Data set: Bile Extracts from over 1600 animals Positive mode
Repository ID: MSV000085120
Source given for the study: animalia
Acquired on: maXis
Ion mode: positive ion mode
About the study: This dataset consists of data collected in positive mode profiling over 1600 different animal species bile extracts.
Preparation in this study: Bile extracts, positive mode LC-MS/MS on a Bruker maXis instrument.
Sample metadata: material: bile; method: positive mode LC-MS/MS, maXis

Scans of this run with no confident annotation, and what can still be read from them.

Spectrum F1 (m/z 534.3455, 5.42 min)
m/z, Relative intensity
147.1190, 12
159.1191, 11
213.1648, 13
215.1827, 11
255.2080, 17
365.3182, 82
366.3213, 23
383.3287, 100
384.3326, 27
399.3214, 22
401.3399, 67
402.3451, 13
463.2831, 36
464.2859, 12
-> Tentative composition C27H52NO7S+.

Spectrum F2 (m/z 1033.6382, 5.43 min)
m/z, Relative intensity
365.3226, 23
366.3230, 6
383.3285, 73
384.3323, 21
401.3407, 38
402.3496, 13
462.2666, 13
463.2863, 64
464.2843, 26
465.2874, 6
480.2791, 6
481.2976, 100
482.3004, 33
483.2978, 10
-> Tentative composition C54H97O14S2+.
Annotated peaks: m/z 383.3285 C27H43O+

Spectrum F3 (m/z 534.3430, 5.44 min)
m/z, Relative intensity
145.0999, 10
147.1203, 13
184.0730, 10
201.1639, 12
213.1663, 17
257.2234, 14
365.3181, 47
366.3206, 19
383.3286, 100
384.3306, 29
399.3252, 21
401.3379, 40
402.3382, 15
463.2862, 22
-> Tentative composition C27H52NO7S+.

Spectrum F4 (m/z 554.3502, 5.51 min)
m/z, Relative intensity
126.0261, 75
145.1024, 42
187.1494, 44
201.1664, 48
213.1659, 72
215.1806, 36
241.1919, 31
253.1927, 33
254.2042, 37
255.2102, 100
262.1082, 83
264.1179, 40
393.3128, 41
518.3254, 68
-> Tentative composition C30H52NO6S+.
Annotated peaks: m/z 518.3254 C30H48NO4S+ (2 H2O lost); m/z 393.3128 C28H41O+ (C2H11NO5S lost); m/z 255.2102 C19H27+; m/z 253.1927 C19H25+; m/z 187.1494 C14H19+; m/z 145.1024 C11H13+

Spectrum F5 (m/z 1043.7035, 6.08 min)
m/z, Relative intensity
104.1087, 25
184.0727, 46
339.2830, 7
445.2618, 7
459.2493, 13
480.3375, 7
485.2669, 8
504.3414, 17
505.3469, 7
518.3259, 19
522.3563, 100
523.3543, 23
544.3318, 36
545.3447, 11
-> The ion is C52H105N2O14P2+. Much of the strong signal is not assigned to this ion.

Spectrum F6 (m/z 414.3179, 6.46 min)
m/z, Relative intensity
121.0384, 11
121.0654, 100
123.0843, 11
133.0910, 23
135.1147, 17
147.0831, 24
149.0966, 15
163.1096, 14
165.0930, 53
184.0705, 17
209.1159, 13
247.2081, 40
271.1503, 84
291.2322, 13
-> Tentative composition C23H44NO5+. Much of the strong signal is not assigned to this ion.

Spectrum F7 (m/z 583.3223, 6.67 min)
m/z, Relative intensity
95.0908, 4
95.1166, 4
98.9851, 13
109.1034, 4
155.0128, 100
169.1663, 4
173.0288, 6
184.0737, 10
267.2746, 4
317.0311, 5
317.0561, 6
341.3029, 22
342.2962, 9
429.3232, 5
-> Likely the lipid LPI 18:0 (C27H53O12P, [M+H-H2O]+). This scan alone may not settle the call.
Annotated peaks: m/z 429.3232 C24H45O6+ (C3H7O5P lost); m/z 341.3029 C21H41O3+; m/z 173.0288 C3H9O8+; m/z 98.9851 H4O4P+

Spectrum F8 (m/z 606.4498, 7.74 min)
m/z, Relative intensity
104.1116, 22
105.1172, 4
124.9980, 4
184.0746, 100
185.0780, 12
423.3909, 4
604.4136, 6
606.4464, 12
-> Ion C32H65NO7P+, likely [M+H]+ of C32H64NO7P; structure open. Likely class: Glycerophospholipids.

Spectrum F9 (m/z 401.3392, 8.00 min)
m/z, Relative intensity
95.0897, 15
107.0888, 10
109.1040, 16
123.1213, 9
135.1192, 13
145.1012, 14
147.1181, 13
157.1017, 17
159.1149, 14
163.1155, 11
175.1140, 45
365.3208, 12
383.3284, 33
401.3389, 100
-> Tentatively 7-Oxocholesterol, CC(C)CCCC(C)C1CCC2C3C(=O)C=C4CC(O)CCC4(C)C3CCC12C or a related isomer (C27H44O2, [M+H]+). Likely class: Steroids and steroid derivatives.
Annotated peaks: m/z 401.3389 C27H45O2+ precursor; m/z 383.3284 C27H43O+ (H2O lost); m/z 365.3208 C27H41+ (2 H2O lost); m/z 175.1140 C12H15O+; m/z 157.1017 C12H13+; m/z 147.1181 C11H15+; m/z 145.1012 C11H13+
Structure candidates for C27H44O2 [M+H]+, most likely first: 7-Oxocholesterol, CC(C)CCCC(C)C1CCC2C3C(=O)C=C4CC(O)CCC4(C)C3CCC12C, p=18%; CC1=C(C=CC2=CCCC3(C)C2CCC3C(C)CCCC(C)C)CC(O)CC1O, p=13%; CC(C)CCCC(C)C1CC(O)C2C3CC=C4CC(=O)CCC4(C)C3CCC12C, p=9%; CC(C)CCCC(C)C1CCC2C3C(O)CC4=CCC(=O)CC4(C)C3CCC12C, p=6%; none of these, p=54%

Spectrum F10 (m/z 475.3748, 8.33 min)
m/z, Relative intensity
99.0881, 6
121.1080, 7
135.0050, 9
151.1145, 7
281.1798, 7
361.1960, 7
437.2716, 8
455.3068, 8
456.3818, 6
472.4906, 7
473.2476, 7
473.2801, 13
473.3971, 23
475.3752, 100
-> Tentative composition C28H52NaO4+. This ion alone may not settle the call.

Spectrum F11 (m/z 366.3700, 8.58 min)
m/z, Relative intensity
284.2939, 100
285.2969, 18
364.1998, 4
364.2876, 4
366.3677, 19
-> Ion C24H48NO+, likely [M+H]+ of C24H47NO; structure open. This scan alone may not settle the call.
Annotated peaks: m/z 284.2939 C18H38NO+ (C6H10 lost)
Structure candidates for C24H47NO [M+H]+, most likely first: N-cyclohexyloctadecanamide, CCCCCCCCCCCCCCCCCC(=O)NC1CCCCC1, p=46%; none of these, p=54%

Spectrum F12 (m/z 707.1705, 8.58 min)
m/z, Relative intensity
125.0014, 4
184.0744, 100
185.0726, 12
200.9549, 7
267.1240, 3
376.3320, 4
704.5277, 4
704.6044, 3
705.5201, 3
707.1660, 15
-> Likely siloxane background ion. This scan alone may not settle the call.

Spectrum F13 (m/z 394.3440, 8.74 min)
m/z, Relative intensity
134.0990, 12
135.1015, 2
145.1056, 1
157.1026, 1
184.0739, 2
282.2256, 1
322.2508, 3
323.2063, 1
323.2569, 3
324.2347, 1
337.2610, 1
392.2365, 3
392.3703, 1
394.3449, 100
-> The ion is C28H44N+. This scan alone may not settle the call.

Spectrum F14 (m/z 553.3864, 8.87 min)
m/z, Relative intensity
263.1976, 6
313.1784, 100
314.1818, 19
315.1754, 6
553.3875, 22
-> Ion C30H58NaO5S+, likely [M+Na]+ of C30H58O5S; structure open.
Annotated peaks: m/z 553.3875 C30H58NaO5S+ precursor; m/z 313.1784 C15H30NaO3S+; m/z 263.1976 C15H28NaO2+
Structure candidates for C30H58O5S [M+Na]+, most likely first: Didodecyl 3,3'-sulphinylbispropionate, CCCCCCCCCCCCOC(=O)CC[S+]([O-])CCC(=O)OCCCCCCCCCCCC, p=37%; none of these, p=63%

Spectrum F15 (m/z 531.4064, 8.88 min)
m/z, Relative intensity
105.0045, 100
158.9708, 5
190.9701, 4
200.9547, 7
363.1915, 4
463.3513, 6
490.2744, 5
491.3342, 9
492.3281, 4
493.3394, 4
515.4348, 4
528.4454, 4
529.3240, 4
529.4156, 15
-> The ion is C30H59O5S+. This scan alone may not settle the call. Much of the strong signal is not assigned to this ion.
